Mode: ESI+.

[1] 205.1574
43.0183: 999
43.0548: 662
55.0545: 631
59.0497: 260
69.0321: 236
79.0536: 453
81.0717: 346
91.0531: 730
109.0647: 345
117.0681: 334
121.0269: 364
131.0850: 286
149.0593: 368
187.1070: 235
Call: Tentative composition C14H21O+. The call may need more than this one scan.
Peak assignments: 43.0183 = C2H3O+; 43.0548 = C3H7+; 55.0545 = C4H7+; 59.0497 = C3H7O+; 79.0536 = C6H7+; 91.0531 = C7H7+; 109.0647 = C7H9O+ (loss of C7H12); 131.0850 = C10H11+ (loss of C4H10O)

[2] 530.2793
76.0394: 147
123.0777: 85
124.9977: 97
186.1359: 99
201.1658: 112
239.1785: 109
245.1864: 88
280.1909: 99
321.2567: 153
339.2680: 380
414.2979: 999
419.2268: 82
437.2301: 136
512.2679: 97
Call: Tentative composition C26H44NO8S+. Likely class: Steroids and steroid derivatives.
Peak assignments: 76.0394 = C2H6NO2+; 201.1658 = C12H25S+; 239.1785 = C18H23+; 280.1909 = C16H26NO3+; 321.2567 = C24H33+; 339.2680 = C24H35O+; 512.2679 = C26H42NO7S+ (loss of H2O)
Chance of each structure for C26H43NO8S [M+H]+: CC(CCC(=O)NCC(=O)O)C1CCC2C3C(O)CC4CC(OS(=O)(=O)O)CCC4(C)C3CCC12C, p=0.20; glycochenodeoxycholic acid 7-sulfate, CC(CCC(=O)NCC(=O)O)C1CCC2C3C(OS(=O)(=O)O)CC4CC(O)CCC4(C)C3CCC12C, p=0.04; other, p=0.76

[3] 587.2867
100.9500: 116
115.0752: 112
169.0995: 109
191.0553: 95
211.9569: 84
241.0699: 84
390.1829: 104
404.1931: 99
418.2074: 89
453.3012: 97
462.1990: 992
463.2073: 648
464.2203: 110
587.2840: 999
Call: Tentative composition C33H39N4O6+. The call may need more than this one scan.

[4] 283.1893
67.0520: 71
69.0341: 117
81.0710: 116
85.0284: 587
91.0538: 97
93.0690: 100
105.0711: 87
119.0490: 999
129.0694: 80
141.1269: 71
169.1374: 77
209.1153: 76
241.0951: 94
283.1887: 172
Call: Fragments with one fitting formula: 141.1269 C9H17O+, 93.0690 C7H9+, 91.0538 C7H7+, 85.0284 C4H5O2+. Formula candidates: C16H27O4+, score 0.34.

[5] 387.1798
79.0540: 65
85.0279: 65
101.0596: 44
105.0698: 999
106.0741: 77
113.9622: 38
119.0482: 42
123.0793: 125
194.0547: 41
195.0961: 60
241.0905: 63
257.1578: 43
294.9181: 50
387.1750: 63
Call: [M+H]+ of C22H26O6, probably Cc1ccc(C2OC3COC(c4ccc(C)cc4)OC3C(C(O)CO)O2)cc1.
Peak assignments: 79.0540 = C6H7+; 85.0279 = C4H5O2+; 101.0596 = C5H9O2+; 105.0698 = C8H9+; 119.0482 = C8H7O+; 123.0793 = C8H11O+; 387.1750 = C22H27O6+ (precursor)
Chance of each structure for C22H26O6 [M+H]+: Cc1ccc(C2OC3COC(c4ccc(C)cc4)OC3C(C(O)CO)O2)cc1, p=0.72; Cc1ccc(Cc2cc3c(cc2C)COC32OC(CO)C(O)C(O)C2O)cc1, p=0.03; other, p=0.25

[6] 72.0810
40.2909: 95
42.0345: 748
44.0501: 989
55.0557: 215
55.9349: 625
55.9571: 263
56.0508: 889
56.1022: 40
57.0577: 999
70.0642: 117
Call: Tentative composition C4H10N+. The call may need more than this one scan.
Peak assignments: 42.0345 = C2H4N+ (loss of C2H6); 44.0501 = C2H6N+ (loss of C2H4)

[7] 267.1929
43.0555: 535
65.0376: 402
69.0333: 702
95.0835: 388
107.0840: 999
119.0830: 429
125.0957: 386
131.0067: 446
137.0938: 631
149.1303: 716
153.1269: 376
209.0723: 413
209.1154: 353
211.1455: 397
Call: Not annotated.

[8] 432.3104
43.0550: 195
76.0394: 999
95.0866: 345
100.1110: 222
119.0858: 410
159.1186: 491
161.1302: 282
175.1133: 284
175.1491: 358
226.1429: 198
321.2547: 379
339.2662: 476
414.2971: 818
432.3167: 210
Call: Composition C26H42NO4+; not identified further.

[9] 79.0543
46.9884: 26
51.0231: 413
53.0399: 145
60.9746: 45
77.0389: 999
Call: Tentative composition C6H7+.

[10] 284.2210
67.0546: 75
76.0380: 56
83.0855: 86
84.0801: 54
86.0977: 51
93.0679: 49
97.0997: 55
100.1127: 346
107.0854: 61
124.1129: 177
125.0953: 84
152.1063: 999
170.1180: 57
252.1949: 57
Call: Tentative composition C16H30NO3+.
Peak assignments: 67.0546 = C5H7+; 83.0855 = C6H11+; 84.0801 = C5H10N+; 100.1127 = C6H14N+; 107.0854 = C8H11+; 125.0953 = C8H13O+; 152.1063 = C9H14NO+; 170.1180 = C9H16NO2+; 252.1949 = C15H26NO2+ (loss of CH4O)

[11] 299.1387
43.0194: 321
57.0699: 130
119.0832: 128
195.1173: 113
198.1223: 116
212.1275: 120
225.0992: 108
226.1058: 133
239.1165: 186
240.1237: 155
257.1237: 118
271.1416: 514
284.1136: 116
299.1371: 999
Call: Tentative composition C17H19N2O3+.

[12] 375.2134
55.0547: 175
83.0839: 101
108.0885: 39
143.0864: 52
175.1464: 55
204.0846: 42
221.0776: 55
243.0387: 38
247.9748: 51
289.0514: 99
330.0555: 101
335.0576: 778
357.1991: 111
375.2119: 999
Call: Tentative composition C20H32NaO5+.

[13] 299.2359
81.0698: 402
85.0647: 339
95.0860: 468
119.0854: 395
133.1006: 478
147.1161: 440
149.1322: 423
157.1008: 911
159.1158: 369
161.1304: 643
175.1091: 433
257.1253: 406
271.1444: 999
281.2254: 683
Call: Composition C21H31O+; not identified further.

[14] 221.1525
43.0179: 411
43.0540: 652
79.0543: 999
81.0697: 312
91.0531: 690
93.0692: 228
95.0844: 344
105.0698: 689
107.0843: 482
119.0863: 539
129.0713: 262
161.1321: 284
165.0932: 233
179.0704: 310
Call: Tentative composition C14H21O2+.
Peak assignments: 43.0179 = C2H3O+; 43.0540 = C3H7+; 79.0543 = C6H7+; 81.0697 = C6H9+; 91.0531 = C7H7+; 93.0692 = C7H9+; 95.0844 = C7H11+; 105.0698 = C8H9+; 107.0843 = C8H11+; 119.0863 = C9H11+; 161.1321 = C12H17+ (loss of C2H4O2)

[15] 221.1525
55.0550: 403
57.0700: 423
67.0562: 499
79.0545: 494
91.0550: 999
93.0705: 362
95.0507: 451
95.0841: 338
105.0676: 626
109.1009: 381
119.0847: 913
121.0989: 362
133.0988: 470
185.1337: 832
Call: Tentative composition C14H21O2+.

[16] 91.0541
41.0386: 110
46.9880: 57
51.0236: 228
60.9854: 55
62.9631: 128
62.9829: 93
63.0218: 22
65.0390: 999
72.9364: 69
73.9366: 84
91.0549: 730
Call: Tentative composition C7H7+. The call may need more than this one scan.
Peak assignments: 41.0386 = C3H5+ (loss of C4H2); 51.0236 = C4H3+ (loss of C3H4); 65.0390 = C5H5+ (loss of C2H2); 91.0549 = C7H7+ (precursor)

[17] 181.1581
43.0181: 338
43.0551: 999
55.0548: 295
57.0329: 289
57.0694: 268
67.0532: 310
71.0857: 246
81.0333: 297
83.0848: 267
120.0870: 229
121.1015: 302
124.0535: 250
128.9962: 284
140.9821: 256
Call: Tentative composition C12H21O+.
Peak assignments: 43.0181 = C2H3O+; 43.0551 = C3H7+; 55.0548 = C4H7+; 57.0329 = C3H5O+; 57.0694 = C4H9+; 67.0532 = C5H7+; 71.0857 = C5H11+; 81.0333 = C5H5O+; 83.0848 = C6H11+ (loss of C6H10O); 121.1015 = C9H13+ (loss of C3H8O)

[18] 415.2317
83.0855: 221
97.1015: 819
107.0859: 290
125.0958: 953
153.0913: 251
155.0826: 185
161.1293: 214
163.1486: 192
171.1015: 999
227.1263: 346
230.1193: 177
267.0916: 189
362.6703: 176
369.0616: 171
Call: Tentative composition C21H35O8+. May be an in-source fragment.
Peak assignments: 83.0855 = C6H11+; 97.1015 = C7H13+; 107.0859 = C8H11+; 125.0958 = C8H13O+; 153.0913 = C9H13O2+; 163.1486 = C12H19+; 171.1015 = C9H15O3+

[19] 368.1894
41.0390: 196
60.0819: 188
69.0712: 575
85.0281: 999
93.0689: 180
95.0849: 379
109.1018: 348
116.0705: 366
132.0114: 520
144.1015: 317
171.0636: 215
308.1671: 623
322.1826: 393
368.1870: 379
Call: Mass differences fit CH2O2 to 322.1826, C2H4O2 to 308.1671. Fragments with one fitting formula: 144.1015 C7H14NO2+, 116.0705 C5H10NO2+, 95.0849 C7H11+, 85.0281 C4H5O2+, 41.0390 C3H5+. Possible markers: 85.0281 (the acylcarnitine marker).

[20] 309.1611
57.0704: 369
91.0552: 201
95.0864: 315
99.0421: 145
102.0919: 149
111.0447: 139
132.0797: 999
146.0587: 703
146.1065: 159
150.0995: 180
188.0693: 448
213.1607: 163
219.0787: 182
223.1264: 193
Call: No annotation.

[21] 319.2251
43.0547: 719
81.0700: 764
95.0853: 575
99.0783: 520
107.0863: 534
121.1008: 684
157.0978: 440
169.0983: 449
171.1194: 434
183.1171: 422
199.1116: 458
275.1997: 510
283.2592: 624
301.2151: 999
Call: Tentative composition C20H31O3+.

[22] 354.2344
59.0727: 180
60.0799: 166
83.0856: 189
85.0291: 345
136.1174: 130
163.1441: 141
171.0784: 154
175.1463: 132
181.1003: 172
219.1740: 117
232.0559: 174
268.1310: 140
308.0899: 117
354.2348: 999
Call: Fragments with one fitting formula: 163.1441 C7H19N2O2+, 83.0856 C6H11+.

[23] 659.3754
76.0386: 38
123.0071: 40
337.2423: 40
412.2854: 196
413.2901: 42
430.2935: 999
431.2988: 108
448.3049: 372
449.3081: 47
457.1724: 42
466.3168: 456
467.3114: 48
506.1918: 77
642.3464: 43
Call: Unknown.

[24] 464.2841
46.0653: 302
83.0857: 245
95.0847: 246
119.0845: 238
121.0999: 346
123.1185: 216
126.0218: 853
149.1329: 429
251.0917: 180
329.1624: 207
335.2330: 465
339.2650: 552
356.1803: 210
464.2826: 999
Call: Fragments with one fitting formula: 95.0847 C7H11+, 83.0857 C6H11+, 46.0653 C2H8N+.

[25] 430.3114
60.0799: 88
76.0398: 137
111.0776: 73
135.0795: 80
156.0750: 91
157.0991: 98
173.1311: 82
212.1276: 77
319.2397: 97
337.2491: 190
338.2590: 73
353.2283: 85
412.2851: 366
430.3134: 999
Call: Unknown.

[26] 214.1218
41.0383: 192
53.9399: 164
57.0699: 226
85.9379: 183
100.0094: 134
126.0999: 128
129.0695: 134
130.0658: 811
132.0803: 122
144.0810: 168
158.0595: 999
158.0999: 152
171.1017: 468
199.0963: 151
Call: Tentative composition C14H16NO+.
Peak assignments: 41.0383 = C3H5+; 57.0699 = C4H9+; 129.0695 = C10H9+ (loss of C4H7NO); 130.0658 = C9H8N+ (loss of C5H8O); 132.0803 = C9H10N+ (loss of C5H6O); 144.0810 = C10H10N+ (loss of C4H6O); 158.0595 = C10H8NO+ (loss of C4H8)

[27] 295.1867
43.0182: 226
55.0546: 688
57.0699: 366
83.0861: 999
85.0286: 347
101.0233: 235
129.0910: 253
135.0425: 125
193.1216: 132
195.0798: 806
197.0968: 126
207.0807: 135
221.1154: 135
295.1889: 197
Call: Fragments with one fitting formula: 129.0910 C7H13O2+, 101.0233 C4H5O3+, 85.0286 C4H5O2+, 57.0699 C4H9+, 55.0546 C4H7+, 43.0182 C2H3O+.

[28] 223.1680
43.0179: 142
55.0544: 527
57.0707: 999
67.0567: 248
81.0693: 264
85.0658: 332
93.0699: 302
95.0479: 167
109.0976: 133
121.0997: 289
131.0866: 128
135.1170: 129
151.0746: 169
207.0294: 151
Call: Tentative composition C14H23O2+. The call may need more than this one scan.
Peak assignments: 43.0179 = C2H3O+; 55.0544 = C4H7+; 57.0707 = C4H9+; 81.0693 = C6H9+; 93.0699 = C7H9+; 95.0479 = C6H7O+; 135.1170 = C10H15+ (loss of C4H8O2); 151.0746 = C9H11O2+ (loss of C5H12)

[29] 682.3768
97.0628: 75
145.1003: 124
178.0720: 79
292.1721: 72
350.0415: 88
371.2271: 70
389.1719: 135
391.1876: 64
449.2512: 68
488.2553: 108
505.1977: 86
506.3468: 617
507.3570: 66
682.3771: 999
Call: Fragments with one fitting formula: 145.1003 C11H13+.

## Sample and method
Organism or sample type: Homo sapiens
MS platform: 6545 Q-TOF LC/MS
Study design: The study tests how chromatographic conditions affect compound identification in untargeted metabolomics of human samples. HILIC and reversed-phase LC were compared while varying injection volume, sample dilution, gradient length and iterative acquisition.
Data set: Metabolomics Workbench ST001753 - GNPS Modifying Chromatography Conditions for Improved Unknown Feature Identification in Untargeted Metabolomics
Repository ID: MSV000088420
